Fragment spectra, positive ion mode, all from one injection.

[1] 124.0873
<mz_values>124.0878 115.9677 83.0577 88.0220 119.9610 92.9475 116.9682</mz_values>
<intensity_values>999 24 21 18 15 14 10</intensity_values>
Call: The ion is C6H10N3+. This scan alone may not settle the call. Retention time: 11.1 min.

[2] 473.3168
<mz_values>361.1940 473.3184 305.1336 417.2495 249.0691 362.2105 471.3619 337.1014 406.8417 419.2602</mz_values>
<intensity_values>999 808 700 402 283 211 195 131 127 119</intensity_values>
<label>"C21H30O3P+" "C29H46O3P+ precursor" "C17H22O3P+" "" "" "" "" "" "" ""</label>
Call: Likely formula C29H45O3P ([M+H]+, ion C29H46O3P+). Class: Benzene and substituted derivatives. This scan alone may not settle the call. Retention time: 11.5 min.
Ranked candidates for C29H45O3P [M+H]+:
- 22% CC(C)(C)c1ccc(OP(C)(=O)Oc2ccc(C(C)(C)C)cc2C(C)(C)C)c(C(C)(C)C)c1
- 12% bis(2,4-ditert-butylphenyl) methyl phosphite, COP(Oc1ccc(C(C)(C)C)cc1C(C)(C)C)Oc1ccc(C(C)(C)C)cc1C(C)(C)C
- 10% Cc1cc(C(C)(C)C)c(OP(O)Oc2ccc(C(C)(C)C)cc2C(C)(C)C)c(C(C)(C)C)c1
- 56% something else

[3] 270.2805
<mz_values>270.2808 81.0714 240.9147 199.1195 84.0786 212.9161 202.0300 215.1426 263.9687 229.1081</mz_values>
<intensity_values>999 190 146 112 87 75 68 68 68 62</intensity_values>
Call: Best ion formula, uncertain: C17H36NO+. This scan alone may not settle the call. Retention time: 10.9 min.

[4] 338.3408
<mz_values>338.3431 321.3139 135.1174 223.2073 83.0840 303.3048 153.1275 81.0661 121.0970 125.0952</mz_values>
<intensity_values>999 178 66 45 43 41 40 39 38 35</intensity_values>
<label>"C22H44NO+ precursor" "C22H41O+" "C10H15+" "C15H27O+" "" "C22H39+" "C10H17O+" "" "" "C8H13O+"</label>
Call: Probably FA 22:1 amide, C22H43NO, as [M+H]+. Retention time: 11.3 min.

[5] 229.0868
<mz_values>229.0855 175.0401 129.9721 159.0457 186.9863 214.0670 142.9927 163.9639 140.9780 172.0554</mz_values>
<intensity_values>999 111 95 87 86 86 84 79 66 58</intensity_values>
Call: Best ion formula, uncertain: C14H13O3+. Retention time: 11.1 min.

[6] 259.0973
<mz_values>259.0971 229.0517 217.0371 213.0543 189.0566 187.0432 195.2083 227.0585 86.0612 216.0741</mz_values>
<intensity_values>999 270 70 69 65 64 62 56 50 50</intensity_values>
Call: Best ion formula, uncertain: C15H15O4+. Retention time: 11.3 min.

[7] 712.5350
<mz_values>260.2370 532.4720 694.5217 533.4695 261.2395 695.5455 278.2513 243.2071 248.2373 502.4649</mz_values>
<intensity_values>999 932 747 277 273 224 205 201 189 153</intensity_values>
<label>"C18H30N+" "C34H62NO3+" "C40H72NO8+" "C38H61O+" "" "" "" "" "C17H30N+" "C33H60NO2+"</label>
Call: Probably HexCer 34:3;O3, C40H73NO9, as [M+H]+. Retention time: 11.1 min.

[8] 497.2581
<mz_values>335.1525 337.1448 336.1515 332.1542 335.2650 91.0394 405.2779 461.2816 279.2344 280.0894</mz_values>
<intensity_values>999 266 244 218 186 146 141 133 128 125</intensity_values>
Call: Neutral losses: HCl to 461.2816. Fragments with one fitting formula: 91.0394 C3H7O3+. Retention time: 11.2 min.

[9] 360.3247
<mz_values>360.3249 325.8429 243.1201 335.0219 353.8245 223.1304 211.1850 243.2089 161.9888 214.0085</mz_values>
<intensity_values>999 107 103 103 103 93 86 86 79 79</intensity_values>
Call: The ion is C22H43NNaO+. This ion alone may not settle the call. Retention time: 11.4 min.

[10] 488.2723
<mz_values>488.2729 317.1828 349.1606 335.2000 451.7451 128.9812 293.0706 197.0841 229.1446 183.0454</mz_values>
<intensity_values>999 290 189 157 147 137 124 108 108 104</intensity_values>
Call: No confident match or formula. Retention time: 11.2 min.

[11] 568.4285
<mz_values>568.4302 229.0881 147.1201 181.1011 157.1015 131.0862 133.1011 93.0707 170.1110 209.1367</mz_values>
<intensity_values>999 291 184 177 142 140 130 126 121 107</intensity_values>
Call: Fragments with one fitting formula: 157.1015 C12H13+, 131.0862 C10H11+, 93.0707 C7H9+. Retention time: 11.4 min.

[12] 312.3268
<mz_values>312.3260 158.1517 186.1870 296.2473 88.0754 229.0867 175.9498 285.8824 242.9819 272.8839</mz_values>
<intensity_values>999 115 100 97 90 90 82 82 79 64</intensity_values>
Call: Best ion formula, uncertain: C20H42NO+. This scan alone may not settle the call. Retention time: 11.3 min.

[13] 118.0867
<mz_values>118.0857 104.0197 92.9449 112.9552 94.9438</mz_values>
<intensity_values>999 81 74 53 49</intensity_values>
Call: Best ion formula, uncertain: C5H12NO2+. Retention time: 11.2 min.

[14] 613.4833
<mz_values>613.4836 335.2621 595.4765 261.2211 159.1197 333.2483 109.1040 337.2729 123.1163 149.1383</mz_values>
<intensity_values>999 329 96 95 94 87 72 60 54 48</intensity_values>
<label>"C39H65O5+ precursor" "C21H35O3+" "C39H63O4+" "C18H29O+" "" "" "" "C21H37O3+" "C9H15+" ""</label>
Call: Likely formula C39H64O5 ([M+H]+, ion C39H65O5+). Class: Glycerolipids. Retention time: 11.2 min.

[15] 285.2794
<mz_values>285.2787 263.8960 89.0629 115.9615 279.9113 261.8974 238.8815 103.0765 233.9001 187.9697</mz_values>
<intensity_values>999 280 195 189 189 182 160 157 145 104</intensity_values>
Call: Best ion formula, uncertain: C18H37O2+. Some main peaks are unassigned, so the spectrum may be mixed. Retention time: 11.0 min.

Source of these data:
Source: Citrus sinensis
MS platform: maXis 4G
Preparation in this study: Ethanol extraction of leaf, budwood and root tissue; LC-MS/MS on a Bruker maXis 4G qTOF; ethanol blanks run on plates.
Sample: extract: ethanol; setting: orchard grove; strain: Hamlin scion; genotype: rootstock Swingle; disease rating: 1; material: Budwood
Data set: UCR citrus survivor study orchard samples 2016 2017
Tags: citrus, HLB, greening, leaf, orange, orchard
